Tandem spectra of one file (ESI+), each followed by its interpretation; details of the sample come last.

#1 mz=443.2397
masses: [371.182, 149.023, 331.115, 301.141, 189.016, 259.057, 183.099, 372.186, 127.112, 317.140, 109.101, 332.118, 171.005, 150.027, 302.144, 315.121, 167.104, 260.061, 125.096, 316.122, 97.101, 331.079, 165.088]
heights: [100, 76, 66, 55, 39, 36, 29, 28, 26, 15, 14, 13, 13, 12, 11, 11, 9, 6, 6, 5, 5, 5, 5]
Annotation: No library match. No formula scored well. Small ions: 127.112 C8H15O+, 109.101 C8H13+, 97.101 C7H13+. RT = 335 s

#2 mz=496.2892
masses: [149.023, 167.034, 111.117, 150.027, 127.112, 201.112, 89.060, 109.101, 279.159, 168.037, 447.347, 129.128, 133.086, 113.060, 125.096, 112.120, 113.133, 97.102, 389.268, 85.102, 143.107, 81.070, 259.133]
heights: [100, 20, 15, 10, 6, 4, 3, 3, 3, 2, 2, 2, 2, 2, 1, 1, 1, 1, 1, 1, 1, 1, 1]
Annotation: Ion C26H42NO8+, likely [M+NH4]+ of C26H38O8; structure open. RT = 337 s.
Peak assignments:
- 201.112 = C10H17O4+
- 167.034 = C8H7O4+
- 127.112 = C8H15O+
- 111.117 = C8H15+

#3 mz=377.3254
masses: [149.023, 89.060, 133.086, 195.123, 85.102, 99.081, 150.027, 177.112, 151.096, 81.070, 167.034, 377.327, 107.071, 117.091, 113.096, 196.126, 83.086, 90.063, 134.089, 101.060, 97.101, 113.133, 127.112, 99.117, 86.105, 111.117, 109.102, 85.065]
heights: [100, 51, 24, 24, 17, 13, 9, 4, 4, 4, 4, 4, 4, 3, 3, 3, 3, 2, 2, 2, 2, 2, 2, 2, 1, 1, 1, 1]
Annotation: Best ion formula, uncertain: C21H45O5+. Another ion of the same compound would help confirm this. RT = 335 s.
Peak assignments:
- 377.327 = C21H45O5+ (precursor)
- 195.123 = C8H19O5+
- 151.096 = C6H15O4+
- 99.081 = C6H11O+
- 85.102 = C6H13+
- 81.070 = C6H9+

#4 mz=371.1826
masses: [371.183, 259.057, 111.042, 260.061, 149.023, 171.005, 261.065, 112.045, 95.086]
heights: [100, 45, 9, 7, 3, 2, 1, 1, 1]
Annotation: Best ion formula, uncertain: C20H28NaO5+. RT = 331 s.
Peak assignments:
- 371.183 = C20H28NaO5+ (precursor)
- 259.057 = C12H12NaO5+
- 111.042 = C4H8NaO2+

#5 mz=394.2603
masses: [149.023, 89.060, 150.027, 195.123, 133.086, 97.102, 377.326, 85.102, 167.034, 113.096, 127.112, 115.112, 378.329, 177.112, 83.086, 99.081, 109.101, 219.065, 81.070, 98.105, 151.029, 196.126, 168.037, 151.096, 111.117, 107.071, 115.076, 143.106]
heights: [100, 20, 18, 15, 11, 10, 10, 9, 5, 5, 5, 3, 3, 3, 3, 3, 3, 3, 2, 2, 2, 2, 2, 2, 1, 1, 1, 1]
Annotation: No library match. Formula candidates: C22H36NO5+ (score 0.32, explains 78%). Small ions: 133.086 C6H13O3+, 97.102 C7H13+, 89.060 C4H9O2+, 85.102 C6H13+. RT = 332 s

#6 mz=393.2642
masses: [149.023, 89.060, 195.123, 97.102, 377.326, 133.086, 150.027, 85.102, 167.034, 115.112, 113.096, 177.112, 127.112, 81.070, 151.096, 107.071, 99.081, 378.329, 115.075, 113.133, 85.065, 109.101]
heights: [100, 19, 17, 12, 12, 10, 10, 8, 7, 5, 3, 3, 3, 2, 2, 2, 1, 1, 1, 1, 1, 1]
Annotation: Ion C23H37O5+, likely [M+H]+ of C23H36O5; structure open. RT = 333 s.
Peak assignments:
- 195.123 = C8H19O5+
- 167.034 = C8H7O4+
- 115.112 = C7H15O+
- 97.102 = C7H13+
- 85.102 = C6H13+

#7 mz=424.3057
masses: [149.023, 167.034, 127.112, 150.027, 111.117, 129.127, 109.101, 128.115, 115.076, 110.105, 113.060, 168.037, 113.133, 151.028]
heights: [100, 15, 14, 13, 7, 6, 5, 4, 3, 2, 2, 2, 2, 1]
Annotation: Best ion formula, uncertain: C24H42NO5+. RT = 338 s.
Peak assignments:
- 167.034 = C8H7O4+
- 129.127 = C8H17O+
- 127.112 = C8H15O+
- 111.117 = C8H15+
- 109.101 = C8H13+

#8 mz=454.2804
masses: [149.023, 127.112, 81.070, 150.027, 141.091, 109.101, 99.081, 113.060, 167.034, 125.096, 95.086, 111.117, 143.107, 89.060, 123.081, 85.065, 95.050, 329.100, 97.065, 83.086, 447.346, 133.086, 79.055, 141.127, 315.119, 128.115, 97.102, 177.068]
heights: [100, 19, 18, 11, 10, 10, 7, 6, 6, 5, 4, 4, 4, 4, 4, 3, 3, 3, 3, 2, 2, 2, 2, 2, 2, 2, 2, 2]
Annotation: Best ion formula, uncertain: C24H40NO7+. RT = 332 s.
Peak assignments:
- 167.034 = C8H7O4+
- 141.091 = C8H13O2+
- 127.112 = C8H15O+
- 113.060 = C6H9O2+
- 109.101 = C8H13+
- 99.081 = C6H11O+
- 95.086 = C7H11+
- 81.070 = C6H9+

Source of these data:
Source given for the study: Bike
Instrument: Q Exactive
Preparation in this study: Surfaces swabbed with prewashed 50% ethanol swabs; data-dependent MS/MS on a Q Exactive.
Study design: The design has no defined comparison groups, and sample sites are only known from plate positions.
Setting: bike and helmet surfaces
Extract: 50% ethanol swab
Material: swab of bike, helmet or lock surface
Project: Wide MS Course Human Habitat Group 1
